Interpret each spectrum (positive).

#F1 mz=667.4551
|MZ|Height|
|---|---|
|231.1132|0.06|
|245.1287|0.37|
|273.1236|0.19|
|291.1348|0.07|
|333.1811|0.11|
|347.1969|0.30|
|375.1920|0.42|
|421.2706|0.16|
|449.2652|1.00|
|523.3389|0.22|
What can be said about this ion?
Formula candidates: C36H63N2O9+, score 0.22. Eluted at 10.5 min.

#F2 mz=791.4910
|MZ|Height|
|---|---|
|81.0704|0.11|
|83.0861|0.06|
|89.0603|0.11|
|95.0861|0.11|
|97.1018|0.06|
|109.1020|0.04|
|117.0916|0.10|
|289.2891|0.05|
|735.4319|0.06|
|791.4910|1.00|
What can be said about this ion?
By mass alone: 117.0916 C6H13O2+, 109.1020 C8H13+, 97.1018 C7H13+, 95.0861 C7H11+, 89.0603 C4H9O2+, 83.0861 C6H11+, 81.0704 C6H9+. Often a marker: 89.0603 (polyethylene glycol unit); isomers are possible. Eluted at 11.1 min.

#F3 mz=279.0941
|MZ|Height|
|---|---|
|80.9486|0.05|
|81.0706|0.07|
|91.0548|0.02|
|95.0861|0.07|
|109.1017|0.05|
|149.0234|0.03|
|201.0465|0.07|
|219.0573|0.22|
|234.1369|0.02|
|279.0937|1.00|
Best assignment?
The ion is C18H16OP+. Eluted at 7.9 min.

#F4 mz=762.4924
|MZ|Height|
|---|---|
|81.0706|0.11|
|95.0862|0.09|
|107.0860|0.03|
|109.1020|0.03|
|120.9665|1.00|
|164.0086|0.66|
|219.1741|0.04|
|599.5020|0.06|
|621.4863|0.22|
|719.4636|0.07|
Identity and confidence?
By mass alone: 95.0862 C7H11+, 81.0706 C6H9+. Eluted at 10.5 min.

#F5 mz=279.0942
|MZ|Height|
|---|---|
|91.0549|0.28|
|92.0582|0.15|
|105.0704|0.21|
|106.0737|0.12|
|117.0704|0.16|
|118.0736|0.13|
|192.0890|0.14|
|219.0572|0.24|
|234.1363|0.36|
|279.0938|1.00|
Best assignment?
By mass alone: 91.0549 C7H7+. Often a marker: 91.0549 (benzyl or tropylium); isomers are possible. Eluted at 6.2 min.

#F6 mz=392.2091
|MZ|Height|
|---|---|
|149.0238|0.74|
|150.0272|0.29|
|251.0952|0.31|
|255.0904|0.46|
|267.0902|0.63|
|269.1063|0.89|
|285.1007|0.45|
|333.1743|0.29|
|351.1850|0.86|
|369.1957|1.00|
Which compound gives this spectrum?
Best ion formula, uncertain: C22H26N5O2+. This spectrum alone may not be enough to confirm it. Eluted at 8.4 min.

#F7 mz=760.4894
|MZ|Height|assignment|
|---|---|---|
|80.9485|0.23||
|90.9773|0.37||
|120.9666|0.45||
|158.9643|0.45||
|195.0039|0.23|C3H9NaO6P+|
|216.9230|0.44||
|226.9518|0.66||
|337.2739|0.22|C21H37O3+|
|455.2167|0.76|C21H37NaO7P+|
|457.2324|1.00|C21H39NaO7P+|
What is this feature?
Best ion formula, uncertain: C41H72NNaO8P+. Likely class: Glycerophospholipids. (p = 0.61). Eluted at 13.7 min.

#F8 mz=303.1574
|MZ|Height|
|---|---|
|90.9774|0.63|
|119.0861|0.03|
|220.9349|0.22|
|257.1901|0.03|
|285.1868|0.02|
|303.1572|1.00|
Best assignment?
Best ion formula, uncertain: C16H24NaO4+. Eluted at 8.2 min.

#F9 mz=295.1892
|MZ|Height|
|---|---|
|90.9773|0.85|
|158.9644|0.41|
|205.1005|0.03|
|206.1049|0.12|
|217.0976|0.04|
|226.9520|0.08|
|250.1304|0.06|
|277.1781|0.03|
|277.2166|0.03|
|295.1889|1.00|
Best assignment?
Best ion formula, uncertain: C20H24NO+. What was isolated is the M+1 isotope of that ion. Eluted at 6.0 min.

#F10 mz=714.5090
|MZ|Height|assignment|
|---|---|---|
|81.0707|0.07|C6H9+|
|91.0549|0.02||
|93.0706|0.04||
|95.0861|0.06|C7H11+|
|109.1017|0.04|C8H13+|
|121.1018|0.04||
|282.2797|0.10|C18H36NO+|
|304.2638|1.00|C20H34NO+|
|313.2741|0.06|C19H37O3+|
|573.4890|0.14|C37H65O4+|
Best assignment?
Ion C39H73NO8P+, likely [M+H]+ of C39H72NO8P; structure open. (p = 0.98). Eluted at 10.3 min.
Ranked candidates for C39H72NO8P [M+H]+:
  CCC=CCC=CCC=CCCCCCCCC(=O)NCCOP(=O)(O)OCC(O)COC(=O)CCCCCCCCCCCCCCC: 0.30
  CCC=CCC=CCC=CCCCCCCCC(=O)NCCOP(=O)(O)OCC(COCCCCCCCCCCCCCC)OC(C)=O: 0.06
  CCC=CCC=CCC=CCCCCCCCC(=O)NCCOP(=O)(O)OCC(COCCCCCCCCCCC(C)C)OC(=O)CC: 0.04
  none of these: 0.60

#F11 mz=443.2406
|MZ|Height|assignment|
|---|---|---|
|87.0447|0.09|C4H7O2+|
|90.9771|0.09||
|158.9647|0.09||
|189.0160|0.08|C8H6NaO4+|
|189.1127|0.10|C9H17O4+|
|259.0578|0.19|C12H12NaO5+|
|301.1402|0.17||
|311.0992|0.08||
|371.1834|1.00|C20H28NaO5+ (loss of C4H8O)|
|443.2397|0.86|precursor|
Which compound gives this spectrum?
Ion C24H36NaO6+, likely [M+Na]+ of C24H36O6; structure open. (p = 0.88). Eluted at 10.0 min.

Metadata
Species: Mus musculus
Instrument: Q Exactive
Preparation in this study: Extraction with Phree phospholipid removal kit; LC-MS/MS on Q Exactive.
Study design: Non-targeted metabolomics of mouse fecal and plasma samples from a prebiotic (inulin) feeding study.
Run details: treatment: inulin prebiotic; extract: Phree phospholipid removal kit; material: plasma
Project: Plasma and Fecal Samples
Tags: metabolomics, plasma
Repository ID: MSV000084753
